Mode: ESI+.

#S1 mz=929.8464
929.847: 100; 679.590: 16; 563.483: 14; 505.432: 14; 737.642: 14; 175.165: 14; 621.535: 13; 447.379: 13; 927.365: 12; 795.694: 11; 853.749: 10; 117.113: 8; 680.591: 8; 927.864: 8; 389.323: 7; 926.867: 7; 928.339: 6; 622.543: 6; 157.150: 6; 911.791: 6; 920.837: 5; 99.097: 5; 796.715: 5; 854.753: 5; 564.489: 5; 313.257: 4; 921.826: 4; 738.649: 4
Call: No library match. Formula: undetermined. By mass alone: 117.113 C4H13N4+. RT = 573 s

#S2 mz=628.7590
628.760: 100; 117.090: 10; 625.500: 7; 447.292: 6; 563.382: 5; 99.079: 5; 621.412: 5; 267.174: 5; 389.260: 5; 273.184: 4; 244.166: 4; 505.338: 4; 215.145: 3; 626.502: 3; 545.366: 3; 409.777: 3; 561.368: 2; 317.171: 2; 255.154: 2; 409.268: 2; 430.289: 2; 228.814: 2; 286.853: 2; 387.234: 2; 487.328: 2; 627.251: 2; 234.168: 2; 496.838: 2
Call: Likely inorganic or metal-containing ion. This scan alone may not settle the call. RT = 571 s

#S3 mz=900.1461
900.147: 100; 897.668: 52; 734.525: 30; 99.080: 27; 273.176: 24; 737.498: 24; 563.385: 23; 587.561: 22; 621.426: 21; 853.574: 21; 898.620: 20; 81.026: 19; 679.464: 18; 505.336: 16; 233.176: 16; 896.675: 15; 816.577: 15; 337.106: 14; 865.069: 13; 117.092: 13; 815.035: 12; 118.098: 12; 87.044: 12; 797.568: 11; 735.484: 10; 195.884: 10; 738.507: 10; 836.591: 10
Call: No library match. Formula: undetermined. By mass alone: 118.098 C4H12N3O+, 99.080 C6H11O+, 87.044 C4H7O2+. RT = 556 s

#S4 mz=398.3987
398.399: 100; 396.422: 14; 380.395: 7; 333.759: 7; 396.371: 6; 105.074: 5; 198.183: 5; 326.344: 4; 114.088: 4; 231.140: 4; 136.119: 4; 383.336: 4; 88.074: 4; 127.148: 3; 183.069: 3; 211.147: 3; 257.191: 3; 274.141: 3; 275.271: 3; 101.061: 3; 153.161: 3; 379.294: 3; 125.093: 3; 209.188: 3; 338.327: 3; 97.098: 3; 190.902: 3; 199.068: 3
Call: Ion formula probably C25H52NO2+. RT = 554 s

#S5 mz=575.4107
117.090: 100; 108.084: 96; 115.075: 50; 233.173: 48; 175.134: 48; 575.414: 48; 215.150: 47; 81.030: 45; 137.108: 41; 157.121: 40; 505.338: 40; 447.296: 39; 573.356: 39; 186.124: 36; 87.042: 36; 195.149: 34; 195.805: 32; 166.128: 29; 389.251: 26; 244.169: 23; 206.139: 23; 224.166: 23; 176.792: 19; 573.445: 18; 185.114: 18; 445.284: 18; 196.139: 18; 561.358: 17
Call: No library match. Formula: undetermined. By mass alone: 137.108 C8H13N2+. RT = 551 s

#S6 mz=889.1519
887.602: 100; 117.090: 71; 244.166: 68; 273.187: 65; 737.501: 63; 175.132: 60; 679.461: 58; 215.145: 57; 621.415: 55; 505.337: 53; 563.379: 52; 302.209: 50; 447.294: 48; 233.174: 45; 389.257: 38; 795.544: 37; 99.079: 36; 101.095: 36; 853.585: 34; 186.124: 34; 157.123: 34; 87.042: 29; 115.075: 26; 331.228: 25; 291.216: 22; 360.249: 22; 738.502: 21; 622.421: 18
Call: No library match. Formula: undetermined. By mass alone: 157.123 C9H17O2+. RT = 563 s

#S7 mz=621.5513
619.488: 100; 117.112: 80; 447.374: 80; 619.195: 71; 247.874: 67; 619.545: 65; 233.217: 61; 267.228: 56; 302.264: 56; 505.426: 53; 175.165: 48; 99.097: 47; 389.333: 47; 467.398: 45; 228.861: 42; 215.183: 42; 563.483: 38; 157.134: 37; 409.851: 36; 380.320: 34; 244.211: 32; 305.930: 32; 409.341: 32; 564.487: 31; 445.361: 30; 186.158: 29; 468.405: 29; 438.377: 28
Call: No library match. Formula: undetermined. By mass alone: 157.134 C8H17N2O+. RT = 573 s

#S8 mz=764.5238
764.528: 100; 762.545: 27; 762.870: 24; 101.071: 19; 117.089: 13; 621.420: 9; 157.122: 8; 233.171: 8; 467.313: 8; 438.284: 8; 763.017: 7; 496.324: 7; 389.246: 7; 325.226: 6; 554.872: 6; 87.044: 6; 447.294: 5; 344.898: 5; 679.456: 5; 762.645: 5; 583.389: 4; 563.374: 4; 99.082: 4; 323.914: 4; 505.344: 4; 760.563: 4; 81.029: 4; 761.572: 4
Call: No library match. Formula: undetermined. By mass alone: 101.071 C4H9N2O+, 87.044 C4H7O2+. RT = 565 s

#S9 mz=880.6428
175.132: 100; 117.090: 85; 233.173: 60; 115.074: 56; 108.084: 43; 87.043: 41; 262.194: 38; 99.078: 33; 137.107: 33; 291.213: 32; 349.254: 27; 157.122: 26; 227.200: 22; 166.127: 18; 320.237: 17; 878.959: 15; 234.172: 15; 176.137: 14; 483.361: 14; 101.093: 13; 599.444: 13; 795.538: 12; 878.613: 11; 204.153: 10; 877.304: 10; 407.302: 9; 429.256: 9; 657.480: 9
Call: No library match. Formula: undetermined. By mass alone: 157.122 C9H17O2+, 137.107 C8H13N2+, 87.043 C4H7O2+. RT = 560 s

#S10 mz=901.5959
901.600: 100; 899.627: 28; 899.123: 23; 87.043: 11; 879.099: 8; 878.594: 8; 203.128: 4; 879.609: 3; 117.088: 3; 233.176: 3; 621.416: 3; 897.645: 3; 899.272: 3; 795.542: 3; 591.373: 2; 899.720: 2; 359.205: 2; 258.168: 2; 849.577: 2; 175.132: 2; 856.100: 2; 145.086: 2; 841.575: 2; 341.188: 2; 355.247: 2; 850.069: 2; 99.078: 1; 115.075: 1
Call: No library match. Formula: undetermined. By mass alone: 145.086 C7H13O3+, 87.043 C4H7O2+. RT = 572 s

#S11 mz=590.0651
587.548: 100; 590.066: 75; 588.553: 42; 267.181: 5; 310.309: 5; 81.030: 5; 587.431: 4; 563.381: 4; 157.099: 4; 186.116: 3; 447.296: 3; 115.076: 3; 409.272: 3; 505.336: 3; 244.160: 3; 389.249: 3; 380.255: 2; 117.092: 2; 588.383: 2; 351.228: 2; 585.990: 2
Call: Likely inorganic or metal-containing ion. This scan alone may not settle the call. RT = 548 s

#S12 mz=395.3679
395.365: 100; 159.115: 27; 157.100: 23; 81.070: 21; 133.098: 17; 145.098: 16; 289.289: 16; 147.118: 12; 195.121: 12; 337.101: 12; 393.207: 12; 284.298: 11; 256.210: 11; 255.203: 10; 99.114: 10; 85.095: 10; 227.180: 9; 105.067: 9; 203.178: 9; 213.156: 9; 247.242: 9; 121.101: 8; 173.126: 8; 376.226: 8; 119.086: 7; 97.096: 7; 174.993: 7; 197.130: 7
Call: The ion is C29H47+. This scan alone may not settle the call. RT = 558 s

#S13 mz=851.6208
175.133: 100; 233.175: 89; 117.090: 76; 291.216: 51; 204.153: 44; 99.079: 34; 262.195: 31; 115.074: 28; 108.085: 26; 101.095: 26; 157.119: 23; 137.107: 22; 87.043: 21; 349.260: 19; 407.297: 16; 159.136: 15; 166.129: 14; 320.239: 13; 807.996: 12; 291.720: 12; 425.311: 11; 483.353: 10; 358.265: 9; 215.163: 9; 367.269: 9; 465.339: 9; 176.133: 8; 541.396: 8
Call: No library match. Formula: undetermined. By mass alone: 137.107 C8H13N2+, 87.043 C4H7O2+. RT = 549 s

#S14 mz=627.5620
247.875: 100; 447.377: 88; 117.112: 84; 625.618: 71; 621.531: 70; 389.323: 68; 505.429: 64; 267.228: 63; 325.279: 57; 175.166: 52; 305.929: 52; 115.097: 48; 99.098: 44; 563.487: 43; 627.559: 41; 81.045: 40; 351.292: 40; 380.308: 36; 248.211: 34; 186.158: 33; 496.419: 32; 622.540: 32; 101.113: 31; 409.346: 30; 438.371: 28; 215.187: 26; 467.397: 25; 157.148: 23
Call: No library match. Formula: undetermined. By mass alone: 115.097 C4H11N4+, 81.045 C4H5N2+. RT = 573 s

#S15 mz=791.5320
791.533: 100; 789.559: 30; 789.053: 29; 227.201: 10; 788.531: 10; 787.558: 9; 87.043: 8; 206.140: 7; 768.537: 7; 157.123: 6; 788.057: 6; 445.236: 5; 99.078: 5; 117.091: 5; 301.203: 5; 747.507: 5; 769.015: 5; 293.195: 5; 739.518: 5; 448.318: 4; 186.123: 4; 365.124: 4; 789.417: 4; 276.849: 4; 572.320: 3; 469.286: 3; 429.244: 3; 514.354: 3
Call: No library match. Formula: undetermined. By mass alone: 157.123 C9H17O2+, 87.043 C4H7O2+. RT = 567 s

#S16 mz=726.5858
262.253: 100 "C18H32N+"; 546.522: 34 "C36H68NO2+ loss of C6H12O6"; 708.576: 29 "C42H78NO7+ loss of H2O"; 723.569: 18; 547.530: 15; 724.578: 15; 709.585: 12 "C42H79NO7+•"; 280.260: 11; 263.259: 11; 250.258: 10; 117.090: 10; 723.477: 7; 725.002: 7; 686.449: 7; 528.516: 6 "C36H66NO+ loss of C6H14O7"; 685.434: 6; 87.044: 6 "C4H7O2+"; 281.259: 5; 337.106: 5; 564.529: 5; 710.577: 4; 284.300: 4; 724.832: 4; 724.513: 4; 608.401: 3; 327.075: 3; 245.221: 3; 431.272: 3
Call: Tentatively the lipid HexCer 36:2;O2 (C42H79NO8, [M+H]+). RT = 556 s

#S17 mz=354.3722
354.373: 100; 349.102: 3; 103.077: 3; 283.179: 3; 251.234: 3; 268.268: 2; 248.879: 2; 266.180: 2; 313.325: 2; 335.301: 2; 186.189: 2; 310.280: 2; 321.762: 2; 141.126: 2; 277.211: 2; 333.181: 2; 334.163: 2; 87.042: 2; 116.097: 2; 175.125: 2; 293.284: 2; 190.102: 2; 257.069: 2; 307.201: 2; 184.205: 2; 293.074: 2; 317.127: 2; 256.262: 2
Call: Ion formula probably C23H48NO+. This scan alone may not settle the call. RT = 551 s

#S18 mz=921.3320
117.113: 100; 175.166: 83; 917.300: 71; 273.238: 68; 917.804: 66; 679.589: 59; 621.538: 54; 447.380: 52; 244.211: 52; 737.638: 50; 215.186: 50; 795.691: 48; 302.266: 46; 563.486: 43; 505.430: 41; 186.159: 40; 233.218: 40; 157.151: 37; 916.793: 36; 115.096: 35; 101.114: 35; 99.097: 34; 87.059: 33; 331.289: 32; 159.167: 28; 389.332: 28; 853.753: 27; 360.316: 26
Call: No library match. Formula: undetermined. By mass alone: 117.113 C4H13N4+. RT = 573 s

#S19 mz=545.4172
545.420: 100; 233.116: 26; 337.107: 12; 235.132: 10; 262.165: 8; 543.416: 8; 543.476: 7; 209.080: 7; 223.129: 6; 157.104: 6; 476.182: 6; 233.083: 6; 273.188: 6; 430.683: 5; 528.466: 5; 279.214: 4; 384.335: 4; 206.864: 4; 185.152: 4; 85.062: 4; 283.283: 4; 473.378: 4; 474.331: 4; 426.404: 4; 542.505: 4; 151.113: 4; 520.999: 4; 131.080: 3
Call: Ion formula probably C34H57O5+. This scan alone may not settle the call. RT = 555 s

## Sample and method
Source: Homo sapiens
MS platform: maXis
Sample: material: feces
Title: Danone fermentation study
Accession: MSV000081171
